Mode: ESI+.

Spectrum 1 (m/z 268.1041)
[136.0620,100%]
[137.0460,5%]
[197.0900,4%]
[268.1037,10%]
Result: Likely formula C10H13N5O4 ([M+H]+, ion C10H14N5O4+). Confidence 0.77. It comes off at 0.6 min.
Candidates for C10H13N5O4 [M+H]+, with the chance of each: Adenosine, Nc1ncnc2c1ncn2C1OC(CO)C(O)C1O 32% | 2-(hydroxymethyl)-5-(2-imino-1H-purin-9-yl)oxolane-3,4-diol, N=c1nc2c(c[nH]1)ncn2C1OC(CO)C(O)C1O 5% | 2-(6-aminopurin-9-yl)-5-methoxyoxolane-3,4-diol, COC1OC(n2cnc3c(N)ncnc32)C(O)C1O 4% | none of these 59%
Peak assignments: m/z 268.1037 precursor | m/z 137.0460 C5H5N4O+ | m/z 136.0620 C5H6N5+

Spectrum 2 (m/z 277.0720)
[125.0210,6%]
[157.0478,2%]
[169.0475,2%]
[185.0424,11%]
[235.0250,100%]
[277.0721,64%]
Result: Best ion formula, uncertain: C9H18NaO6S+. Likely class: Organooxygen compounds. Confidence 0.73. It comes off at 0.7 min.
Peak assignments: m/z 277.0721 precursor | m/z 235.0250 C6H12NaO6S+ (loss of C3H6) | m/z 185.0424 C6H10NaO5+ (loss of C3H8OS) | m/z 125.0210 C4H6NaO3+

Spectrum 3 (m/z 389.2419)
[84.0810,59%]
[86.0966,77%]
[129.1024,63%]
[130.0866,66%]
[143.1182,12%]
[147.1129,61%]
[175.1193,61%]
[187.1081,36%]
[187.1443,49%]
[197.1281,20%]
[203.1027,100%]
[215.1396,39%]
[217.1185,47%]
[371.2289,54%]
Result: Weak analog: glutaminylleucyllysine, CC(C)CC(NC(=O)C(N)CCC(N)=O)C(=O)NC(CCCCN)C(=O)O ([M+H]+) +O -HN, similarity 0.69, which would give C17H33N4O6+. Ranked ion formulas (unconfirmed): C20H34N2NaO4+ (82% of fragment height). Low-mass fragments fit 147.1129 C6H15N2O2+, 143.1182 C7H15N2O+, 130.0866 C6H12NO2+, 129.1024 C6H13N2O+, 86.0966 C5H12N+, 84.0810 C5H10N+. Possible markers: 86.0966 (leucine or isoleucine immonium), 84.0810 (lysine or pipecolate immonium). It comes off at 0.6 min.

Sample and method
Organism: Mus musculus
Mass spectrometer: Q Exactive
Preparation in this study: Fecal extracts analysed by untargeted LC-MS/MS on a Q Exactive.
Sample metadata: medium: high-fat diet; material: feces; treatment: BSH inactive (BSH-)
Project: BSH diet mouse fecal QE
Repository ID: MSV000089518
